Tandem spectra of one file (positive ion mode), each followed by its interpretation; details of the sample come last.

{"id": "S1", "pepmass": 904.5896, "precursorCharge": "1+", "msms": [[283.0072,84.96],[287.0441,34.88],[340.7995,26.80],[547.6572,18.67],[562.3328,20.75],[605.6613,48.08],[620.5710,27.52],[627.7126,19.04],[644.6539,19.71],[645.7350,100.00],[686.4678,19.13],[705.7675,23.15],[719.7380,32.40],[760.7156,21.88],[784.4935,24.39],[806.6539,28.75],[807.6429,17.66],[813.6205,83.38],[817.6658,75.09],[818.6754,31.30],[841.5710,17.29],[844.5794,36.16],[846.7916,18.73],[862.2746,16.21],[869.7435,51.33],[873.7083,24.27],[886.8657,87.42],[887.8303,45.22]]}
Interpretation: Best ion formula, uncertain: C47H87NO13P+. Much of the strong signal is not assigned to this ion. Retention time: 2488 s.

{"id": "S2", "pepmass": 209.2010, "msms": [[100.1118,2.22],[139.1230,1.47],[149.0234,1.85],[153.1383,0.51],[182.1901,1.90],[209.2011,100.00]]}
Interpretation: Ion C13H25N2+, likely [M+H]+ of C13H24N2; structure open. Estimated probability 0.73. Retention time: 2451 s.
Annotated peaks: 100.1118 = C6H14N+ | 139.1230 = C8H15N2+ loss of C5H10 | 153.1383 = C9H17N2+ loss of C4H8 | 182.1901 = C12H24N+ loss of HCN | 209.2011 = C13H25N2+ precursor
Ranked candidates for C13H24N2 [M+H]+: 7% 6,6-dimethyl-1-pentylpiperidine-3-carbonitrile, CCCCCN1CC(C#N)CCC1(C)C | 3% 6,6-dimethyl-1-(3-methylbutyl)piperidine-3-carbonitrile, CC(C)CCN1CC(C#N)CCC1(C)C | 90% other

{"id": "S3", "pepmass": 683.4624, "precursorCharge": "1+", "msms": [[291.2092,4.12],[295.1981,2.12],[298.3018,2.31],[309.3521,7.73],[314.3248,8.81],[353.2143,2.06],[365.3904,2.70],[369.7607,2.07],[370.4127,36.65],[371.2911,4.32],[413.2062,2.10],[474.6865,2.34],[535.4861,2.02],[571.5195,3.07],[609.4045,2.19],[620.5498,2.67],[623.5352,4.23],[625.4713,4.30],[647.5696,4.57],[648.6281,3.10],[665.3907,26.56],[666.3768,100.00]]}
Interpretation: Ion formula C40H63N2O7+; adduct and structure open. Another ion of the same compound would help confirm this. Much of the strong signal is not assigned to this ion. Retention time: 2572 s.

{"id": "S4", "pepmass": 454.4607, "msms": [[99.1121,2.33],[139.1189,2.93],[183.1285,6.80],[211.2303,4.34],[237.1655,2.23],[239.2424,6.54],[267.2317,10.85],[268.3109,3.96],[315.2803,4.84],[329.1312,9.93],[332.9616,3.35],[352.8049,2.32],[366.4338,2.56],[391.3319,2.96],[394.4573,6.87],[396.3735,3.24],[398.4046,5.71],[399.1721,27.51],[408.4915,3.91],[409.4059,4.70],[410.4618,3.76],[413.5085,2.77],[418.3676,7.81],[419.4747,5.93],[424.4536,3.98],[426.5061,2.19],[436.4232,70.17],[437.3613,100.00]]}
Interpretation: Best ion formula, uncertain: C29H60NO2+. Much of the strong signal is not assigned to this ion. Retention time: 2438 s.

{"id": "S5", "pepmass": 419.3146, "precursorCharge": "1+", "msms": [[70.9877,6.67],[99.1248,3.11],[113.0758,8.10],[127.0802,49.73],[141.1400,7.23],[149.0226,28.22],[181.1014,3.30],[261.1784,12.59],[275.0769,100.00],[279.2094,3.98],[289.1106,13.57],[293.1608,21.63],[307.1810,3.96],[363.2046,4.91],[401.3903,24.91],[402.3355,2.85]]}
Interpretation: Best ion formula, uncertain: C26H43O4+. This scan alone may not settle the call. Much of the strong signal is not assigned to this ion. Retention time: 2417 s.

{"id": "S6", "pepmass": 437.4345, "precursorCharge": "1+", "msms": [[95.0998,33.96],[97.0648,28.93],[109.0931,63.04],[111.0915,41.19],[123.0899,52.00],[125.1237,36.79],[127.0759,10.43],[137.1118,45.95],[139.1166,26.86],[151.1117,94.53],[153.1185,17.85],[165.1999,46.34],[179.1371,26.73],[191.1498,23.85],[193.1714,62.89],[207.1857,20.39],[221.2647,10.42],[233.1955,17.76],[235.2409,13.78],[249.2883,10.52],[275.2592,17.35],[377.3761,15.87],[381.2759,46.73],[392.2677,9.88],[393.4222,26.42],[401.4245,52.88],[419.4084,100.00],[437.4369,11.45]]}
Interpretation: Ion formula C29H57O2+; adduct and structure open. This scan alone may not settle the call. Much of the strong signal is not assigned to this ion. Retention time: 2434 s.

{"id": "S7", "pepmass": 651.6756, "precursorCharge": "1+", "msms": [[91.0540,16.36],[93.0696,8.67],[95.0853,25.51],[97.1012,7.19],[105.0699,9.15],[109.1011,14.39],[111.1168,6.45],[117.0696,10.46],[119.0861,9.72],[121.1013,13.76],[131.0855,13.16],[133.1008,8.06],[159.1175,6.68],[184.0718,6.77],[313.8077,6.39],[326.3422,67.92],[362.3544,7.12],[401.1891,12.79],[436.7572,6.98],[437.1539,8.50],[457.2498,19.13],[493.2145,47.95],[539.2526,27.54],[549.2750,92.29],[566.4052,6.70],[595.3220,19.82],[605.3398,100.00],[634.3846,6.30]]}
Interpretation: The ion at 326.3422 would be the monomer if this is a proton-bound dimer. By mass alone: 159.1175 C12H15+, 133.1008 C10H13+, 131.0855 C10H11+, 121.1013 C9H13+, 119.0861 C9H11+, 117.0696 C9H9+, 111.1168 C8H15+, 109.1011 C8H13+, 105.0699 C8H9+, 97.1012 C7H13+, 95.0853 C7H11+, 93.0696 C7H9+, 91.0540 C7H7+. Commonly read as 91.0540 (benzyl or tropylium), though other structures fit. Retention time: 2442 s.

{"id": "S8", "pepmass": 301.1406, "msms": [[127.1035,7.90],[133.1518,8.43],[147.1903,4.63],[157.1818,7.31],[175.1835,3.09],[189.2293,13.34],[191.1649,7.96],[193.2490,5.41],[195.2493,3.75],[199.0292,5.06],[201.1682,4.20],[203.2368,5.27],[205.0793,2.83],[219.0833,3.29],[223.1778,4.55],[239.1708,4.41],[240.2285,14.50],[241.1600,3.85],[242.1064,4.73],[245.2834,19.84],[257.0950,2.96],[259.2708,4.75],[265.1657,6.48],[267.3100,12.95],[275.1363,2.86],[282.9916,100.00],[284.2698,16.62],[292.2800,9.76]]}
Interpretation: Best ion formula, uncertain: C16H22NaO4+. This scan alone may not settle the call. Much of the strong signal is not assigned to this ion. Retention time: 2494 s.

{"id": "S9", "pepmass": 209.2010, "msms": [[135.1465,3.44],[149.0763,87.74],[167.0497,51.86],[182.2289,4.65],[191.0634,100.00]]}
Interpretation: Ion formula C13H25N2+; adduct and structure open. This scan alone may not settle the call. Much of the strong signal is not assigned to this ion. Retention time: 2545 s.

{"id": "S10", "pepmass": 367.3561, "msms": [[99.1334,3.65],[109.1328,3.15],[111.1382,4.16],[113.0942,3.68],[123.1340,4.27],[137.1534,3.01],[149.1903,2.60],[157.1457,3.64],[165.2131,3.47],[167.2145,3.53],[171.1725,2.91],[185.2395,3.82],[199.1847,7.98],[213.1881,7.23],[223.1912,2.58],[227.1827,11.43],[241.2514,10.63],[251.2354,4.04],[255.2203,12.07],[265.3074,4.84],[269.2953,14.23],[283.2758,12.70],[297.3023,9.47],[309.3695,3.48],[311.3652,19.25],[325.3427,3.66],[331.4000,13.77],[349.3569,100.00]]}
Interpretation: Best ion formula, uncertain: C24H47O2+. Much of the strong signal is not assigned to this ion. Retention time: 2405 s.

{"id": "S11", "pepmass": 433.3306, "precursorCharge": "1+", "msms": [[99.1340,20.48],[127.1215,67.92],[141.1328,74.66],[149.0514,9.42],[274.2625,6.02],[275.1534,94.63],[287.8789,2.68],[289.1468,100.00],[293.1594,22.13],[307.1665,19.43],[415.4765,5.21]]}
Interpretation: Best ion formula, uncertain: C27H45O4+. This scan alone may not settle the call. Much of the strong signal is not assigned to this ion. Retention time: 2441 s.

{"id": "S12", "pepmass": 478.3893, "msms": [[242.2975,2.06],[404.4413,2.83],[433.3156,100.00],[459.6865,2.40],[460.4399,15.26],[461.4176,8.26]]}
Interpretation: Best ion formula, uncertain: C29H52NO4+. This scan alone may not settle the call. Retention time: 2527 s.

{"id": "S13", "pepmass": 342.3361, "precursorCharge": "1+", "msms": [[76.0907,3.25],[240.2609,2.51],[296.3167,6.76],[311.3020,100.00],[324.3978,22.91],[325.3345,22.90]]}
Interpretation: Best ion formula, uncertain: C21H44NO2+. Much of the strong signal is not assigned to this ion. Retention time: 2436 s.

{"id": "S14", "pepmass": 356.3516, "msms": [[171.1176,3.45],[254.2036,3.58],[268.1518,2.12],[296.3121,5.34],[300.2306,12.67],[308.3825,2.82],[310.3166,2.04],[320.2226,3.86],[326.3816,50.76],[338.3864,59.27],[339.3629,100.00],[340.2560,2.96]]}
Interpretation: Best ion formula, uncertain: C22H46NO2+. Retention time: 2552 s.

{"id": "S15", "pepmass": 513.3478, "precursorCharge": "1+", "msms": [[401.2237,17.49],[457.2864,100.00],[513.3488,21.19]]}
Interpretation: Best ion formula, uncertain: C32H50O3P+. Estimated probability 0.72. Retention time: 2525 s.
Annotated peaks: 401.2237 = C24H34O3P+ | 457.2864 = C28H42O3P+ loss of C4H8 | 513.3488 = C32H50O3P+ precursor
Ranked candidates for C32H49O3P [M+H]+: 12% CC(C)COp1oc2c(C(C)(C)C)cc(C(C)(C)C)cc2c2cc(C(C)(C)C)cc(C(C)(C)C)c2o1 | 8% CCCCOp1oc2c(C(C)(C)C)cc(C(C)(C)C)cc2c2cc(C(C)(C)C)cc(C(C)(C)C)c2o1 (in silico) | 4% CC(C)COp1oc2c(CC(C)C)cc(CC(C)C)cc2c2cc(CC(C)C)cc(CC(C)C)c2o1 | 76% other

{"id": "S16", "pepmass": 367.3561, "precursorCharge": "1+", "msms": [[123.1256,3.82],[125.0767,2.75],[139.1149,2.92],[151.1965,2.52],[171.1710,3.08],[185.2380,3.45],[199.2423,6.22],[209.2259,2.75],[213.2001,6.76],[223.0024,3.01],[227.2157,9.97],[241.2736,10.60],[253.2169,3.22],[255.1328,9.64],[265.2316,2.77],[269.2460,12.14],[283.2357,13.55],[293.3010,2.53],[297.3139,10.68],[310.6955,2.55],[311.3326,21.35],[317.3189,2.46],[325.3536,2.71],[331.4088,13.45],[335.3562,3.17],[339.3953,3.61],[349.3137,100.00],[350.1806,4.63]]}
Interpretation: Best ion formula, uncertain: C24H47O2+. Much of the strong signal is not assigned to this ion. Retention time: 2472 s.

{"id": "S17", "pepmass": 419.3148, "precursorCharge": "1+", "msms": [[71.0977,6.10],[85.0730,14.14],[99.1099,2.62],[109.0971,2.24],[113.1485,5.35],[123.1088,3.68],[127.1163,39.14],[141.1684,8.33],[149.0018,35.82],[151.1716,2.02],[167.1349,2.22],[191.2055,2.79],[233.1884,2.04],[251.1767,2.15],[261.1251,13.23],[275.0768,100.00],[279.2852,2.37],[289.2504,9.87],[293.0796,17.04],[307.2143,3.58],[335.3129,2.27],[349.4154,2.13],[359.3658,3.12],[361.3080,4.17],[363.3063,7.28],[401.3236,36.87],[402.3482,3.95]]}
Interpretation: Best ion formula, uncertain: C26H43O4+. Much of the strong signal is not assigned to this ion. Retention time: 2490 s.

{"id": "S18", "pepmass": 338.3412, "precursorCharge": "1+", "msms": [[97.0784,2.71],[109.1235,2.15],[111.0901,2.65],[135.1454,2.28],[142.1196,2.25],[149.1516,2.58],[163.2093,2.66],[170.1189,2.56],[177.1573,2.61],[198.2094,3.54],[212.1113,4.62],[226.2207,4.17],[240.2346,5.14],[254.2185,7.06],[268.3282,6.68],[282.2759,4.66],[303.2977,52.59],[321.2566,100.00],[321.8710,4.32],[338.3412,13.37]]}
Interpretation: Ion formula C22H44NO+; adduct and structure open. This scan alone may not settle the call. Much of the strong signal is not assigned to this ion. Retention time: 2414 s.

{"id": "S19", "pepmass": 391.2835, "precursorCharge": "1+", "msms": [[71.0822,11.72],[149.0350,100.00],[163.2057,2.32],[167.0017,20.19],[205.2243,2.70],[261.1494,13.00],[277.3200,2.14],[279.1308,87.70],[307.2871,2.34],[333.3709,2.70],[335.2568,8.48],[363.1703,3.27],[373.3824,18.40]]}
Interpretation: Best ion formula, uncertain: C24H39O4+. Much of the strong signal is not assigned to this ion. Retention time: 2457 s.

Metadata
Species: Homo sapiens
Mass spectrometer: LTQ Orbitrap Velos
Run details: extract: MPLEx chloroform phase (lipids); treatment: icMERS-CoV infection; material: primary human microvascular endothelial cells; method: lipidomics, positive mode, HSS T3 column, LTQ Orbitrap Velos; time: 24 h
Study: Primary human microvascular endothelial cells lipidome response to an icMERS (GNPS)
Keywords: omics, lipidomics, MERS-CoV
Accession: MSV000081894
